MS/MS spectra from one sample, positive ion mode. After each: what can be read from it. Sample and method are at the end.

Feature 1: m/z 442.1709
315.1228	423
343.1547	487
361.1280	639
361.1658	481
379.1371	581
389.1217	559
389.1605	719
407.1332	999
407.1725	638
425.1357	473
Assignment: Ion C20H28NO10+, likely [M+NH4]+ of C20H24O10; structure open. Eluted at 4.7 min.

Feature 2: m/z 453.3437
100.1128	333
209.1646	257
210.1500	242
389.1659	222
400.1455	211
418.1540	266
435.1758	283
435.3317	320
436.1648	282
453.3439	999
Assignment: Composition C24H45N4O4+; not identified further. This scan alone may not settle the call. Eluted at 4.8 min.

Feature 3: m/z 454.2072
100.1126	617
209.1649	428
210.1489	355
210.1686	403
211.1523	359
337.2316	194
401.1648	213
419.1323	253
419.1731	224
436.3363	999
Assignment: Composition C22H32NO9+; not identified further. This scan alone may not settle the call. Eluted at 4.7 min.

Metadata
Source given for the study: environmental samples
Instrument: Q Exactive
Study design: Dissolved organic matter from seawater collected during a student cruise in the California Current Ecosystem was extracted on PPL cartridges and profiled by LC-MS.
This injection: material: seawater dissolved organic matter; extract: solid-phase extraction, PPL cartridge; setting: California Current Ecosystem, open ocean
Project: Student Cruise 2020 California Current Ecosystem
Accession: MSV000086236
